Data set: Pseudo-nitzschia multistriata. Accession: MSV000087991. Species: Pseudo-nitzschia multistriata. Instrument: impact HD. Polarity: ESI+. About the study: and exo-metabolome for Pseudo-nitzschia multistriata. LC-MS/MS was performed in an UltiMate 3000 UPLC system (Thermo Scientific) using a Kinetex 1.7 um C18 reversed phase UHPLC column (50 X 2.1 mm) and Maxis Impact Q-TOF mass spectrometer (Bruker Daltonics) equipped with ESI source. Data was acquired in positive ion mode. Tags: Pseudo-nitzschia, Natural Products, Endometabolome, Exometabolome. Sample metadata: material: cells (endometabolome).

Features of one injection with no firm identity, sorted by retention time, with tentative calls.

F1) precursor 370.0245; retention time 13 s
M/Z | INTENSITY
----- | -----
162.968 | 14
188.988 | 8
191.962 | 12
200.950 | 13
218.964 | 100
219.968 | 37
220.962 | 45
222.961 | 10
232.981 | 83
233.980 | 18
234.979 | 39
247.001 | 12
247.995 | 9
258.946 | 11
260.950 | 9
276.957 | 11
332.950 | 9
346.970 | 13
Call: Reads as inorganic or metal-containing ion. Estimated probability 0.65.

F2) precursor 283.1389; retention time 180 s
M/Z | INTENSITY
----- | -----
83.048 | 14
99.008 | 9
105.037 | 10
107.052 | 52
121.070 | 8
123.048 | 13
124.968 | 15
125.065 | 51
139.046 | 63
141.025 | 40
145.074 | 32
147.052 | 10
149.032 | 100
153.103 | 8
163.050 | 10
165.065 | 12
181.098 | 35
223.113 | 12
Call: Small ions: 163.050 C8H7N2O2+, 153.103 C8H13N2O+.

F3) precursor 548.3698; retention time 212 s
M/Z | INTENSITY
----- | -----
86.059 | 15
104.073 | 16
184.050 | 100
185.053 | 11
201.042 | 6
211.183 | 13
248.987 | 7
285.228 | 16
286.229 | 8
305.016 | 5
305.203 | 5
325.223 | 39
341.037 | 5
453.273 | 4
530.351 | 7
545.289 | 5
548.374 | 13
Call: Candidate ion formulas, none certain: C26H56NNaO7P+ (score 0.12, explains 52%).

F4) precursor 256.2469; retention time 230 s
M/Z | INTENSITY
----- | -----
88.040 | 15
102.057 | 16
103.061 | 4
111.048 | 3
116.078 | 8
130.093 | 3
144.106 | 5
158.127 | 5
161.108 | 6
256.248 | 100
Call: Not annotated.

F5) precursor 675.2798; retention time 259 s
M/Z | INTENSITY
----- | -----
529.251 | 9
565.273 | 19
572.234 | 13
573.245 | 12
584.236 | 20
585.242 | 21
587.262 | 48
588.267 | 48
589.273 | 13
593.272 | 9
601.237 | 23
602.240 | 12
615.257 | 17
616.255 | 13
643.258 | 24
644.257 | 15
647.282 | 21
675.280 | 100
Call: Likely formula C37H40N4O7 ([M+Na]+, ion C37H40N4NaO7+).

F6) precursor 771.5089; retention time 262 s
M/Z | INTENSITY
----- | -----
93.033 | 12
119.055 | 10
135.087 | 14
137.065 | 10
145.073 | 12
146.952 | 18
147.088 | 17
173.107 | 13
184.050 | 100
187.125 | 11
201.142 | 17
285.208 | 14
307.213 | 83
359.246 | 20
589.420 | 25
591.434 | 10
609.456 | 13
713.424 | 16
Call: Losses from the precursor: C6H10O5 to 609.456. Small ions: 93.033 C6H5O+.

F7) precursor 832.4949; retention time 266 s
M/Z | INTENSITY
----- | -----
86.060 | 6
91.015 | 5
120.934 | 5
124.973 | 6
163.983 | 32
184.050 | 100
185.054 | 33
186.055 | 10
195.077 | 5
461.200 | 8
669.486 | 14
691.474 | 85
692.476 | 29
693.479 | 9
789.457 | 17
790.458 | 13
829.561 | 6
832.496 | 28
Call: Losses from the precursor: C2H8NO4P to 691.474. Small ions: 86.060 C4H8NO+.

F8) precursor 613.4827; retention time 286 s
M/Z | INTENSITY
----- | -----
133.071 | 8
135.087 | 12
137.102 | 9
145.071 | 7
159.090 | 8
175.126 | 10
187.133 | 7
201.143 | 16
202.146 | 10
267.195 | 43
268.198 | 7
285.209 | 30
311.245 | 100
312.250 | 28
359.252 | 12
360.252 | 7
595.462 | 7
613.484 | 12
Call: Unknown.

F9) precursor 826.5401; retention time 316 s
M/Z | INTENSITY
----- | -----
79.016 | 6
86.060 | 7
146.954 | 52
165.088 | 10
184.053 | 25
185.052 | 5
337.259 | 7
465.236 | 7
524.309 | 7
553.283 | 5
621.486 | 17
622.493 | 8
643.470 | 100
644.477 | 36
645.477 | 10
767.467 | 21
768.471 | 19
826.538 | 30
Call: Losses from the precursor: C3H9N to 767.467. Small ions: 86.060 C4H8NO+.

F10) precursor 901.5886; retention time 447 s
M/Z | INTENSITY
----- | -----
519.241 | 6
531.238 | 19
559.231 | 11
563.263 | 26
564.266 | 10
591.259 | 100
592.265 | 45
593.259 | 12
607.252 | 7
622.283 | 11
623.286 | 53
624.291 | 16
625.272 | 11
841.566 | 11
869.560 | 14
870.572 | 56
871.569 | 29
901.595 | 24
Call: Losses from the precursor: CH4O to 869.560, C2H4O2 to 841.566.
